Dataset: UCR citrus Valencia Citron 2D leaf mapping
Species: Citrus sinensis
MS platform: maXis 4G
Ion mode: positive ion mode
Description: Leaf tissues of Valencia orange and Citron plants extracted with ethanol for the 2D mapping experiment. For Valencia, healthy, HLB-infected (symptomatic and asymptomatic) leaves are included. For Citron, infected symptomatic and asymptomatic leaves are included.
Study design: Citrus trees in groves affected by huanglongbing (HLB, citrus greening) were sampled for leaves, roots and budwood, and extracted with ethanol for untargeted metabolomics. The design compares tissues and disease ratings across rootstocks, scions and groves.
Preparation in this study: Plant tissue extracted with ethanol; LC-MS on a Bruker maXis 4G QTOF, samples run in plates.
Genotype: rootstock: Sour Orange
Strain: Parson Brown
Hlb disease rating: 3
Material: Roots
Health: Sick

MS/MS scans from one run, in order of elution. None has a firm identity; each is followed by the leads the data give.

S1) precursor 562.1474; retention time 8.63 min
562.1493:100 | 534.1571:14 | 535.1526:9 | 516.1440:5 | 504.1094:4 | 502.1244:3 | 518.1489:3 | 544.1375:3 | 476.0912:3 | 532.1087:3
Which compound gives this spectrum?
C33H24NO8+; most likely C33H23NO8 as [M+H]+. No structure assigned. This scan alone may not settle the call. Confidence 0.75.
Annotated peaks: 502.1244 C31H20NO6+ | 504.1094 C30H18NO7+ | 516.1440 C32H22NO6+ | 534.1571 C32H24NO7+ | 544.1375 C33H22NO7+ | 562.1493 C33H24NO8+ (precursor)

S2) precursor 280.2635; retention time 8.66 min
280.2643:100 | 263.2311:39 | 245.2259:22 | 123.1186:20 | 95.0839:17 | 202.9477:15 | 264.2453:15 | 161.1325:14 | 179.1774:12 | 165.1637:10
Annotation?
Best ion formula, uncertain: C18H34NO+.

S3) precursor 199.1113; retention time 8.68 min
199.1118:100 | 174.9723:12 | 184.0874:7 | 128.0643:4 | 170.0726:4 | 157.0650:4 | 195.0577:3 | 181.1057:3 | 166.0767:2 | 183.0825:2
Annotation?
Best ion formula, uncertain: C14H15O+.

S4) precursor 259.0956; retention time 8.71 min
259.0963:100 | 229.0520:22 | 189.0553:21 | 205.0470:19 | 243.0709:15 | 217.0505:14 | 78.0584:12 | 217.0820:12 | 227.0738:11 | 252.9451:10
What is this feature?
Best ion formula, uncertain: C15H15O4+.

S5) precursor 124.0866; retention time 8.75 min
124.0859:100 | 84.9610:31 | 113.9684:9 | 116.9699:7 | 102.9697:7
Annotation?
C6H10N3+; most likely C6H9N3 as [M+H]+. No structure assigned.

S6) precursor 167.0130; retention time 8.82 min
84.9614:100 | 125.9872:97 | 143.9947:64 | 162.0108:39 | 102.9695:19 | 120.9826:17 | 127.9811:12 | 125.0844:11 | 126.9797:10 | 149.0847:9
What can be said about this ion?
Likely inorganic or metal-containing ion. Confidence 0.80.

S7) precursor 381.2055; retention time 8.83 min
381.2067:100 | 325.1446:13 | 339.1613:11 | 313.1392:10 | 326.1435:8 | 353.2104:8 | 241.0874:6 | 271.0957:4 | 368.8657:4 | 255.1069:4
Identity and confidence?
Tentatively Clausarin, C=CC(C)(C)c1cc2c(O)c3c(c(C(C)(C)C=C)c2oc1=O)OC(C)(C)C=C3 (C24H28O4, [M+H]+).

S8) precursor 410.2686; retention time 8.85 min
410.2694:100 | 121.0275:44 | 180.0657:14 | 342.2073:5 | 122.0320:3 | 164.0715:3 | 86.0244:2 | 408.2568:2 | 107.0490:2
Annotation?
Best ion formula, uncertain: C26H36NO3+. Confidence 0.81.
Annotated peaks: 86.0244 C3H4NO2+ | 107.0490 C7H7O+ | 121.0275 C7H5O2+ | 164.0715 C9H10NO2+ | 180.0657 C9H10NO3+ | 342.2073 C21H28NO3+ | 410.2694 C26H36NO3+ (precursor)

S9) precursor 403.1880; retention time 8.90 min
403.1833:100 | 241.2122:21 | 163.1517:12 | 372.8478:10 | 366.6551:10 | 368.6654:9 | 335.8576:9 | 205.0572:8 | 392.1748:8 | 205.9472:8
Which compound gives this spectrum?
Best ion formula, uncertain: C24H28NaO4+. Another ion of the same compound would help confirm this.

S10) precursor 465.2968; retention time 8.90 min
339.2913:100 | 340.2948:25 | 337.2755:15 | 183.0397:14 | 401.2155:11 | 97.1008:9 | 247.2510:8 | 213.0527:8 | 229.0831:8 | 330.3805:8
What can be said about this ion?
Best ion formula, uncertain: C23H46O7P+. Confidence 0.57.
Annotated peaks: 97.1008 C7H13+ | 229.0831 C7H18O6P+ | 337.2755 C21H37O3+ | 339.2913 C21H39O3+
Ranked candidates for C23H45O7P [M+H]+: CCCCCCCCC=CCCCCCCCC(=O)OCC(O)COP(=O)(O)OCC: 0.38 | CCCCCCCCC=CCCCCCCCC(=O)OCC(O)COP(=O)(OC)OC: 0.07 | none of these: 0.55

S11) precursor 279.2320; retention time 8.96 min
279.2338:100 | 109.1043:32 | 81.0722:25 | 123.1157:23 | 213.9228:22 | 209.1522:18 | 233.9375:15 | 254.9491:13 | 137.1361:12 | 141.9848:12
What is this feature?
Composition C18H31O2+; not identified further.

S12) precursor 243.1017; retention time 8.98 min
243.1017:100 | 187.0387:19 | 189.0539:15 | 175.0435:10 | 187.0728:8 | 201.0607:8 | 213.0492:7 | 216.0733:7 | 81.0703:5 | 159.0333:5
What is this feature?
Composition C15H15O3+; not identified further.

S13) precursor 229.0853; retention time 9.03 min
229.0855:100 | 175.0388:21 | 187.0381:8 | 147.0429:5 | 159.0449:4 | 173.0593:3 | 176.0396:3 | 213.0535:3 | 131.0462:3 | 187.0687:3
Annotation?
C14H13O3+; most likely C14H12O3 as [M+H]+. No structure assigned. Confidence 0.80.
Annotated peaks: 147.0429 C9H7O2+ | 159.0449 C10H7O2+ | 173.0593 C11H9O2+ | 175.0388 C10H7O3+ | 187.0381 C11H7O3+ | 213.0535 C13H9O3+ | 229.0855 C14H13O3+ (precursor)
Ranked candidates for C14H12O3 [M+H]+: Seselin, CC1(C)C=Cc2c(ccc3ccc(=O)oc23)O1: 0.09 | angenomalin, C=C(C)C1Cc2c(ccc3ccc(=O)oc23)O1: 0.07 | none of these: 0.84

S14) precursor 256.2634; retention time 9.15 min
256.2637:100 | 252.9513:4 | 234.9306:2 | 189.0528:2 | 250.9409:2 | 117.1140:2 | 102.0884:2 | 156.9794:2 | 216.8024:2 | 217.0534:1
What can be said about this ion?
Best ion formula, uncertain: C16H34NO+. This scan alone may not settle the call.

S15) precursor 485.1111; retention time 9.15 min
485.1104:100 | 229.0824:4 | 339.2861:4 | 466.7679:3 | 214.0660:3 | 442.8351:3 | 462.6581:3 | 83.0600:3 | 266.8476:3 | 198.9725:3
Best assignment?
Composition C23H21F3N2NaO3S+; not identified further. Another ion of the same compound would help confirm this.

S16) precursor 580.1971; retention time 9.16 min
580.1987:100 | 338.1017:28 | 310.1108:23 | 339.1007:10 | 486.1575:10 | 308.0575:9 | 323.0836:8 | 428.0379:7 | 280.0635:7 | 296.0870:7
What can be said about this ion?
Not annotated.

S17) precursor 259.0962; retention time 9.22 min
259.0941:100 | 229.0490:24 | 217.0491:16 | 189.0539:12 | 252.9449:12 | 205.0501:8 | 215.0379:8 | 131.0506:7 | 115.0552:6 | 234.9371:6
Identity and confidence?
Composition C15H15O4+; not identified further.

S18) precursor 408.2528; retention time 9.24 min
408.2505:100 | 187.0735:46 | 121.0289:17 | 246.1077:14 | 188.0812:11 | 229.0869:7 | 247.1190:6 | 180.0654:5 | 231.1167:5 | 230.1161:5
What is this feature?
Best ion formula, uncertain: C26H34NO3+. This scan alone may not settle the call. Confidence 0.77.
Annotated peaks: 121.0289 C7H5O2+ | 180.0654 C9H10NO3+ | 187.0735 C12H11O2+ | 229.0869 C14H13O3+ | 230.1161 C14H16NO2+ | 231.1167 C18H15+ | 408.2505 C26H34NO3+ (precursor)

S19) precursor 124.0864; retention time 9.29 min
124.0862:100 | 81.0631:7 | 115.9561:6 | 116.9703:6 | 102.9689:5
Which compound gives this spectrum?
Best ion formula, uncertain: C6H10N3+. This scan alone may not settle the call.

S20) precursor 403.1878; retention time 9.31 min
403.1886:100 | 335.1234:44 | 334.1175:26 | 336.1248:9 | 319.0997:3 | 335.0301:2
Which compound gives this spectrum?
Best ion formula, uncertain: C24H28NaO4+. This scan alone may not settle the call. Confidence 0.77.
Annotated peaks: 335.1234 C19H20NaO4+ | 403.1886 C24H28NaO4+ (precursor)

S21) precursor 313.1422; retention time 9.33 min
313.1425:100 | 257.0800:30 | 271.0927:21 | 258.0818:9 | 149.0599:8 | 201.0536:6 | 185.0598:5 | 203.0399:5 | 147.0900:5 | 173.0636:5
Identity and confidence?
Best ion formula, uncertain: C19H21O4+. Possibly formed in the source.

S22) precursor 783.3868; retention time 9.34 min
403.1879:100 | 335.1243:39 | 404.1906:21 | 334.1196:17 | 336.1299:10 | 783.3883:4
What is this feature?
Best ion formula, uncertain: C48H56NaO8+. Confidence 0.86.

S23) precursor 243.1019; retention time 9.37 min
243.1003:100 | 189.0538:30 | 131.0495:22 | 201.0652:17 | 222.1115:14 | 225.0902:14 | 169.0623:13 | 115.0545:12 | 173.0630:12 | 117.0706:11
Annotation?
Composition C15H15O3+; not identified further.

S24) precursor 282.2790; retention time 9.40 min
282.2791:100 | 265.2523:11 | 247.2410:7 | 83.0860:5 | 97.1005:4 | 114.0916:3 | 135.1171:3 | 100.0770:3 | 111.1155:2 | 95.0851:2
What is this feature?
A weak lead: FA 18:1 amide, C18H35NO, [M+H]+. Confidence 0.53.
Annotated peaks: 83.0860 C6H11+ | 95.0851 C7H11+ | 97.1005 C7H13+ | 100.0770 C5H10NO+ | 111.1155 C8H15+ | 114.0916 C6H12NO+ | 135.1171 C10H15+ | 247.2410 C18H31+ | 265.2523 C18H33O+ | 282.2791 C18H36NO+ (precursor)

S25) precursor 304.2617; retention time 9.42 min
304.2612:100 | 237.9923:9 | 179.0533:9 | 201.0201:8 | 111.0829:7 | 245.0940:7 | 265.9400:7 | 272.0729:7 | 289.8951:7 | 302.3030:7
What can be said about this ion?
Composition C18H35NNaO+; not identified further. Another ion of the same compound would help confirm this.

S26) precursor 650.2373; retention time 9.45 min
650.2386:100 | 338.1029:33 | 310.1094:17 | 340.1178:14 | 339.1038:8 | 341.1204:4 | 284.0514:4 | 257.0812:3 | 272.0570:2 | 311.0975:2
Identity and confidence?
C38H36NO9+; most likely C38H35NO9 as [M+H]+. No structure assigned. Confidence 0.74.
Annotated peaks: 257.0812 C15H13O4+ | 272.0570 C14H10NO5+ | 310.1094 C18H16NO4+ | 338.1029 C19H16NO5+ | 340.1178 C19H18NO5+ | 650.2386 C38H36NO9+ (precursor)

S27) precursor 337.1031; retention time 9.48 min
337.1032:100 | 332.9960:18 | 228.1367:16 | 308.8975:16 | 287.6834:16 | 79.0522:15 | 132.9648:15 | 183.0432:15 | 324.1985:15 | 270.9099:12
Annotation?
Best ion formula, uncertain: C27H13+. Possibly formed in the source. Much of the strong signal is not assigned to this ion.

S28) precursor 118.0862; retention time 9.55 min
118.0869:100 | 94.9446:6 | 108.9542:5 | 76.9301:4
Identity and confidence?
Best ion formula, uncertain: C5H12NO2+. This scan alone may not settle the call.

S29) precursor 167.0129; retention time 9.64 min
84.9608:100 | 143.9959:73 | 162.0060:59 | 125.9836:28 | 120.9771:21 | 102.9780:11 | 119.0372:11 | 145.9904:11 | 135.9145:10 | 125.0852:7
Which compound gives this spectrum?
Likely inorganic or metal-containing ion. Confidence 0.80.

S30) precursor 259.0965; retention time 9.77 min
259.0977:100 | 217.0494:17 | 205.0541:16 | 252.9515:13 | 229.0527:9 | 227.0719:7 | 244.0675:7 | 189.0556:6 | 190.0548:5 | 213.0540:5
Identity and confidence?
C15H15O4+; most likely C15H14O4 as [M+H]+. No structure assigned.

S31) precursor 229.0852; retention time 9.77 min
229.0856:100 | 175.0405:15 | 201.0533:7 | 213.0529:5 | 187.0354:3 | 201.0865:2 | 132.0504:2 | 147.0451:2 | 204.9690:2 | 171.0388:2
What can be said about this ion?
Composition C14H13O3+; not identified further. This scan alone may not settle the call.

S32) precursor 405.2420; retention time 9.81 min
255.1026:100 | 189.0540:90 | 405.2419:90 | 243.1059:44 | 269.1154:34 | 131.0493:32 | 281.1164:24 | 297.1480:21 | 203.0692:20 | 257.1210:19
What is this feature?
Candidate ion formulas, none certain: C19H37N2O5S+ (score 0.18, explains 85%).

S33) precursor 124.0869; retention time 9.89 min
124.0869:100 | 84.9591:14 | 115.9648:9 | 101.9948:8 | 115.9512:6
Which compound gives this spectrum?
Best ion formula, uncertain: C6H10N3+. This scan alone may not settle the call.

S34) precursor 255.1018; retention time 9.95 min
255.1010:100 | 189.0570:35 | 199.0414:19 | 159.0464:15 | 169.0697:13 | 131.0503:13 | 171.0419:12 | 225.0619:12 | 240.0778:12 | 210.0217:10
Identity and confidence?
Best ion formula, uncertain: C16H15O3+.
